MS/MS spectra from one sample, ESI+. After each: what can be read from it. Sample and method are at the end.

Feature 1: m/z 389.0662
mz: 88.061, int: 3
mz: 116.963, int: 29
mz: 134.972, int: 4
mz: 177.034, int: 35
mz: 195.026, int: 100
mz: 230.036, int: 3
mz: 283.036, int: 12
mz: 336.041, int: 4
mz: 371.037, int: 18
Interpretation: Candidate ion formulas, none certain: C13H18N4O6PS+ (91% of fragment height). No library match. Retention time: 0.3 min.

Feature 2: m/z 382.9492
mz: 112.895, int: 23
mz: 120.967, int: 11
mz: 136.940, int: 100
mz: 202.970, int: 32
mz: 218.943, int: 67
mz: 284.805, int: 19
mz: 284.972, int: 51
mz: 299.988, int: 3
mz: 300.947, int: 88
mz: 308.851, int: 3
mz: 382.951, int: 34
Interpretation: Reads as inorganic or metal-containing ion. Confidence 0.80. Retention time: 0.4 min.

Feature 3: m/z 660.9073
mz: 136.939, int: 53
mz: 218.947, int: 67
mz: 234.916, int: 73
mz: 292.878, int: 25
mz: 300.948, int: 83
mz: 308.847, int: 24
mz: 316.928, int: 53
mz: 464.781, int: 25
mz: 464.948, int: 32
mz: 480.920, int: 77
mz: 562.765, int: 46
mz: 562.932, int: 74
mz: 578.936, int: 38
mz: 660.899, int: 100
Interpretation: Reads as inorganic or metal-containing ion. Confidence 0.80. Retention time: 0.5 min.

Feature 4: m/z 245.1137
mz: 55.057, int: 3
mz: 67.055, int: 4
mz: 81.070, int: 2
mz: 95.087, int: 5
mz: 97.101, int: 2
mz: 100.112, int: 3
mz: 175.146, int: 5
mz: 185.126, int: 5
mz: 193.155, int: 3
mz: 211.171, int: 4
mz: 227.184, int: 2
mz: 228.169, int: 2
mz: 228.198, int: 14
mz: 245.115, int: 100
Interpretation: By mass alone: 100.112 C6H14N+, 97.101 C7H13+, 81.070 C6H9+, 67.055 C5H7+. No confident formula. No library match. Retention time: 0.5 min.

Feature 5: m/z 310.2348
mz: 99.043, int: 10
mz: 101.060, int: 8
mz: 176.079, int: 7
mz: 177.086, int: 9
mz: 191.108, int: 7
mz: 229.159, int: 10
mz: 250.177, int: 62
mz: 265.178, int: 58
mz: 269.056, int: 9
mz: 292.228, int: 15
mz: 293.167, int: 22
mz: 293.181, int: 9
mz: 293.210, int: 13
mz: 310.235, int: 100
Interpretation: Losses from the precursor: NH3 to 293.210, C2H7N to 265.178. No confident formula. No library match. Retention time: 0.6 min.

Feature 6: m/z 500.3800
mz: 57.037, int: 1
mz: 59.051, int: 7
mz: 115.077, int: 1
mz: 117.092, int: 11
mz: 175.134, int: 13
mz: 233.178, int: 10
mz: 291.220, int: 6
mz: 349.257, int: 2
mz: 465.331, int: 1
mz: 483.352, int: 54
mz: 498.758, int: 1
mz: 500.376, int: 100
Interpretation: Tentatively PPG (8), CC(O)COC(C)COC(C)COC(C)COC(C)COC(C)COC(C)COC(C)CO or a related isomer (C24H50O9, [M+NH4]+). Likely class: Organooxygen compounds. Confidence 0.68. Retention time: 0.6 min.
Possible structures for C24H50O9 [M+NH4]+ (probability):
PPG (8), CC(O)COC(C)COC(C)COC(C)COC(C)COC(C)COC(C)COC(C)CO (0.20)
CC(O)COC(C)COC(C)COC(C)COCC(C)OCC(C)OCC(C)OCC(C)O (0.07)
OCCCOCCCOCCCOCCCOCCCOCCCOCCCOCCCO (0.06)
not listed (0.67)
Peak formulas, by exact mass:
500.376 C24H54NO9+ precursor
483.352 C24H51O9+ (loss of NH3)
175.134 C9H19O3+
117.092 C6H13O2+

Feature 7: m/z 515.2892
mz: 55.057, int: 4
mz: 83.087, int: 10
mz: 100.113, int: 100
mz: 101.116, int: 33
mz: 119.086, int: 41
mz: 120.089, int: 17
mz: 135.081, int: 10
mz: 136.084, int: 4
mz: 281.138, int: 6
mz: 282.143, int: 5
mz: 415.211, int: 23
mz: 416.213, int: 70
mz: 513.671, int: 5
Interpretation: By mass alone: 119.086 C9H11+, 100.113 C6H14N+, 83.087 C6H11+. No confident formula. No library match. Retention time: 0.6 min.

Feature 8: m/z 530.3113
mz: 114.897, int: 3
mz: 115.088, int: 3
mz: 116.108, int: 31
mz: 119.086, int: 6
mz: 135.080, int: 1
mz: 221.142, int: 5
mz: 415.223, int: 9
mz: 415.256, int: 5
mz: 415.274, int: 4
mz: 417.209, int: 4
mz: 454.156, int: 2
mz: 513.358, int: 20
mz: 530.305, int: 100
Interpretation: By mass alone: 119.086 C9H11+, 116.108 C6H14NO+, 115.088 C5H11N2O+. No confident formula. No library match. Retention time: 0.6 min.

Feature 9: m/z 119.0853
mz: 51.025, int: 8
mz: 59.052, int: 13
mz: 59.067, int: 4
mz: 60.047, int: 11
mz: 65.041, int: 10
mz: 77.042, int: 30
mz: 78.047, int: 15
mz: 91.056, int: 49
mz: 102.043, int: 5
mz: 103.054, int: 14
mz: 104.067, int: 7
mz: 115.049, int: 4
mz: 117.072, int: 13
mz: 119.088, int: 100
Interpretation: Losses from the precursor: C2H4 to 91.056. By mass alone: 103.054 C8H7+, 91.056 C7H7+. No confident formula. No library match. Retention time: 0.7 min.

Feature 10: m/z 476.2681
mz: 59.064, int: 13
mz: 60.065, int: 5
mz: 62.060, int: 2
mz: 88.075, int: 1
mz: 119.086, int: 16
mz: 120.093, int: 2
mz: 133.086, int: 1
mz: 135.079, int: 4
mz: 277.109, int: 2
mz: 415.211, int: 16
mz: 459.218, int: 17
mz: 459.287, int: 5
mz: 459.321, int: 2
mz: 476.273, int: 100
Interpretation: By mass alone: 119.086 C9H11+, 88.075 C4H10NO+, 62.060 C2H8NO+. No confident formula. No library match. Retention time: 0.7 min.

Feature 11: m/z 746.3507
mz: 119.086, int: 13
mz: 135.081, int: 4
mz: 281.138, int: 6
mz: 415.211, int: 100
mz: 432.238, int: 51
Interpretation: By mass alone: 119.086 C9H11+. Candidate ion formulas, none certain: C42H52NO11+ (100% of fragment height). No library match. Retention time: 0.7 min.

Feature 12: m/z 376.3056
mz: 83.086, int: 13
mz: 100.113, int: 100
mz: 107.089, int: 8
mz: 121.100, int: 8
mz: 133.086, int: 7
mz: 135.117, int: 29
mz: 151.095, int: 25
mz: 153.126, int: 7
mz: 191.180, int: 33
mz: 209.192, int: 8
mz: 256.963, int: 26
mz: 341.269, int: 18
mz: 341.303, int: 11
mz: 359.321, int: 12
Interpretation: Ion formula probably C20H42NO5+. This ion alone may not settle the call. Confidence 0.57. Retention time: 0.8 min.
Peak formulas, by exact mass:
341.269 C20H37O4+ (loss of H2O + NH3)
191.180 C14H23+ (loss of C6H19NO5)
135.117 C10H15+
100.113 C6H14N+
83.086 C6H11+

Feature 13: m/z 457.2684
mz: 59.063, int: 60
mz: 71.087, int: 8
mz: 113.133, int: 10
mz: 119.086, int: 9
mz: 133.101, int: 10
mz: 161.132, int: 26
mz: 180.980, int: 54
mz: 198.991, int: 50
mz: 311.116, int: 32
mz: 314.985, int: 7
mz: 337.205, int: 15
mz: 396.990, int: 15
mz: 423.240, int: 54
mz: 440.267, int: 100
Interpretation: By mass alone: 119.086 C9H11+, 113.133 C8H17+, 71.087 C5H11+. No confident formula. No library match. Retention time: 0.9 min.

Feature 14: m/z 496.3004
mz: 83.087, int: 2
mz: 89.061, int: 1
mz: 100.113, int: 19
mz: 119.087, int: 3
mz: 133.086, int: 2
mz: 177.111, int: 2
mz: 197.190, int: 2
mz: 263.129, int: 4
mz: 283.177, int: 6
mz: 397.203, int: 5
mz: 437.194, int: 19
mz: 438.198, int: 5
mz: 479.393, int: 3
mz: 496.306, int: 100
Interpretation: By mass alone: 119.087 C9H11+, 100.113 C6H14N+, 89.061 C4H9O2+. No confident formula. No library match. Retention time: 0.9 min.

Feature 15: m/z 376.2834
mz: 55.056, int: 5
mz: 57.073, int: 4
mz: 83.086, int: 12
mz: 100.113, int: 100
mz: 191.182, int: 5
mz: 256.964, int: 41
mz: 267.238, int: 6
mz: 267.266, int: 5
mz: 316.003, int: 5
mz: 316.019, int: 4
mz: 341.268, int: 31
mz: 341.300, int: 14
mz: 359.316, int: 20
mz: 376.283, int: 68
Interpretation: By mass alone: 100.113 C6H14N+, 83.086 C6H11+. No confident formula. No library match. Retention time: 1.0 min.

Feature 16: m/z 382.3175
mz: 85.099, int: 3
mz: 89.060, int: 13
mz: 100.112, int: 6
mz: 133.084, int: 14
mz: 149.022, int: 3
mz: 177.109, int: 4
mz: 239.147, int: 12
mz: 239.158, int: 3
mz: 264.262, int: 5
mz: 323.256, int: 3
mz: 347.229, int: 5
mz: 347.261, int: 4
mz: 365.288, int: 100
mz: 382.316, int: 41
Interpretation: By mass alone: 100.112 C6H14N+, 89.060 C4H9O2+. No confident formula. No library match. Retention time: 1.0 min.

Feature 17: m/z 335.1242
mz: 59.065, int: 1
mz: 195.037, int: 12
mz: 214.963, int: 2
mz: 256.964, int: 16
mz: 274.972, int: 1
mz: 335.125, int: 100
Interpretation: Composition C19H20NaO4+; not identified further. This ion alone may not settle the call. Retention time: 1.2 min.

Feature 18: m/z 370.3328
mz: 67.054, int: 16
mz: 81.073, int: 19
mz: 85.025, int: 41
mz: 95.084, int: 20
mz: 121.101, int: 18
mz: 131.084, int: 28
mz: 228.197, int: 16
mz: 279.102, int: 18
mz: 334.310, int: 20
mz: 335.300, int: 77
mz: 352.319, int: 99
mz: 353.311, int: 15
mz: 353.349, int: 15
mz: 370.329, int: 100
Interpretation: Ion formula probably C22H44NO3+. Retention time: 1.3 min.

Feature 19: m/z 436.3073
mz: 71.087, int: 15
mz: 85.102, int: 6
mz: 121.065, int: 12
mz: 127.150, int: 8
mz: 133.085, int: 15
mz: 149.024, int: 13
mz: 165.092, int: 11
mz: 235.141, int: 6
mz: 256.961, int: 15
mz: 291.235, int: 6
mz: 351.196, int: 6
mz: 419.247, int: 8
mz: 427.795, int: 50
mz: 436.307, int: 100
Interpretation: By mass alone: 127.150 C9H19+, 85.102 C6H13+, 71.087 C5H11+. No confident formula. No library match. Retention time: 1.3 min.

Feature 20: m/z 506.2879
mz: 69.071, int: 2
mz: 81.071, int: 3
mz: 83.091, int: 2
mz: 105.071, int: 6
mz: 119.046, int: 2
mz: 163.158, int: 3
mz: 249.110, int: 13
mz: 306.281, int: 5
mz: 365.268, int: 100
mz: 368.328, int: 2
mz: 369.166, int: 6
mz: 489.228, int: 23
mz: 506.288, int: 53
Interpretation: Ion formula probably C24H45NO8P+. Confidence 0.69. Retention time: 1.5 min.
Peak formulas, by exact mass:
506.288 C24H45NO8P+ precursor
369.166 C15H30O8P+ (loss of C9H15N)
365.268 C22H37O4+ (loss of C2H8NO4P)
306.281 C20H36NO+
105.071 C8H9+

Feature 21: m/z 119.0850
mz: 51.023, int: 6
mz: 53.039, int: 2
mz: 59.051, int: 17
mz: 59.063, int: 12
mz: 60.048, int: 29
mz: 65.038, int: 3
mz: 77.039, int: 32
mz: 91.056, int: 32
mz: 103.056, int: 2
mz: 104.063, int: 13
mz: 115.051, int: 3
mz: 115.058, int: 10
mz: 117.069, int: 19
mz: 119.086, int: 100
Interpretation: Ion formula probably C9H11+. Possibly formed in the source. Retention time: 1.6 min.

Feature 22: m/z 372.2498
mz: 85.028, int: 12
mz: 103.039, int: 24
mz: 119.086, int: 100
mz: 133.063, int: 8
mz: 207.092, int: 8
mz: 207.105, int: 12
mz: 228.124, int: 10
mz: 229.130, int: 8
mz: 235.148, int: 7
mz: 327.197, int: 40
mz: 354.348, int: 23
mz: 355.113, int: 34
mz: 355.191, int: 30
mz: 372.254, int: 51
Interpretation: By mass alone: 119.086 C9H11+, 103.039 C4H7O3+, 85.028 C4H5O2+. No confident formula. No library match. Retention time: 1.6 min.

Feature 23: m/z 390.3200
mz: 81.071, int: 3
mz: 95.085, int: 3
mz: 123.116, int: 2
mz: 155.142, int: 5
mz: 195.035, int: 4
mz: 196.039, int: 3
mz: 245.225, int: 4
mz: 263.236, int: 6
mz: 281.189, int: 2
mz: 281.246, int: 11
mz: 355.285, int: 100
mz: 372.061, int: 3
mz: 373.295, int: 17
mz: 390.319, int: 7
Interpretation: Likely formula C21H40O5 ([M+NH4]+, ion C21H44NO5+). Confidence 0.98. Retention time: 1.6 min.
Peak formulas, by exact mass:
390.319 C21H44NO5+ precursor
373.295 C21H41O5+ (loss of NH3)
355.285 C21H39O4+ (loss of H2O + NH3)
281.246 C18H33O2+ (loss of C3H11NO3)
263.236 C18H31O+ (loss of C3H13NO4)
155.142 C10H19O+

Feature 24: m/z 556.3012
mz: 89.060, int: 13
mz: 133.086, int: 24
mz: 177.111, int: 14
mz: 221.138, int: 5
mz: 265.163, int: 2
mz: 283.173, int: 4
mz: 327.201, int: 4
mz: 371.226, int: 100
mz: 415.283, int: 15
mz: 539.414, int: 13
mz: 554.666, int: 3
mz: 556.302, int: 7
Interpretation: Losses from the precursor: C2H8NO4P to 415.283. By mass alone: 89.060 C4H9O2+. No confident formula. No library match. Retention time: 1.6 min.

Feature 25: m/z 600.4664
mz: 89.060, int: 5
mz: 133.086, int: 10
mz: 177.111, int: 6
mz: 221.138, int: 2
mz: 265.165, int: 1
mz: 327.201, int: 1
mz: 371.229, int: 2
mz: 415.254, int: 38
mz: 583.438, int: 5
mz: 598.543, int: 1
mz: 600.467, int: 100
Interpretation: [M+NH4]+ of C30H62O10; probably Polidocanol, CCCCCCCCCCCCOCCOCCOCCOCCOCCOCCOCCOCCOCCO or a near isomer. Likely class: Organooxygen compounds. Confidence 0.85. Retention time: 1.6 min.
Possible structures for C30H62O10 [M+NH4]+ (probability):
Polidocanol, CCCCCCCCCCCCOCCOCCOCCOCCOCCOCCOCCOCCOCCO (0.85)
not listed (0.15)
Peak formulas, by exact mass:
600.467 C30H66NO10+ precursor
583.438 C30H63O10+ (loss of NH3)
415.254 C18H39O10+ (loss of C12H27N)
371.229 C16H35O9+
221.138 C10H21O5+
177.111 C8H17O4+
133.086 C6H13O3+
89.060 C4H9O2+

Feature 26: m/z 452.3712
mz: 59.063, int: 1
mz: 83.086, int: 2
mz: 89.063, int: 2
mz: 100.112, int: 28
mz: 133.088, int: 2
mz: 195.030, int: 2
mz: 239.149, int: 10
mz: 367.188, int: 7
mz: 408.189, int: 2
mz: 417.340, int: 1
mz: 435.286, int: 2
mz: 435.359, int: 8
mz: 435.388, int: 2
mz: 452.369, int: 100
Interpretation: By mass alone: 100.112 C6H14N+, 83.086 C6H11+. No confident formula. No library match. Retention time: 1.6 min.

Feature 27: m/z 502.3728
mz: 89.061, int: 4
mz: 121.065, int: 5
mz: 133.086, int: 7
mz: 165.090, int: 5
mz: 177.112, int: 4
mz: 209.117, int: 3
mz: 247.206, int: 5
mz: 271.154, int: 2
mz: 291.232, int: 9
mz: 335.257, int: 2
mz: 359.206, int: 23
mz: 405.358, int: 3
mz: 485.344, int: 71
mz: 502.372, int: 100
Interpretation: Likely formula C27H48O7 ([M+NH4]+, ion C27H52NO7+). Retention time: 1.7 min.

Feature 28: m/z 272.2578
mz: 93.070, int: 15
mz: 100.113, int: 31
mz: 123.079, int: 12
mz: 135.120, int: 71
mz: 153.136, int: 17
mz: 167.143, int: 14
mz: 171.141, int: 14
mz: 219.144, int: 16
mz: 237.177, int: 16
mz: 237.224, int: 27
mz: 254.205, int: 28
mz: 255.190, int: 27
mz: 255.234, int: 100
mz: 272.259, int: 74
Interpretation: Composition C16H34NO2+; not identified further. Retention time: 1.7 min.

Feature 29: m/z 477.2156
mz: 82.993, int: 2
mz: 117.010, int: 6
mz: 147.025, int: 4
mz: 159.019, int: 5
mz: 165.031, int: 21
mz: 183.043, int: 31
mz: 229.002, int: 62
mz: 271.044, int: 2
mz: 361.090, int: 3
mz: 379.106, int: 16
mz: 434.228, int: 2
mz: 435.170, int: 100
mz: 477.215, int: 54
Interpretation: Ion formula probably C22H39O7P2+. Confidence 0.74. Retention time: 1.7 min.
Peak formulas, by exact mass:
477.215 C22H39O7P2+ precursor
435.170 C19H33O7P2+ (loss of C3H6)
379.106 C15H25O7P2+ (loss of C7H14)
229.002 C5H11O6P2+
165.031 C5H10O4P+

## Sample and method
Organism or sample type: Mus musculus
Sample metadata: material: sciatic nerve; genotype: db/+ heterozygote; method: QTOF positive mode; treatment: control diet; strain: BL6 (C57BL/6J); time: 36 weeks of age
Study: Metabolomics Workbench ST000780 - GNPS - High fat diet and sciatic nerves functions
Tags: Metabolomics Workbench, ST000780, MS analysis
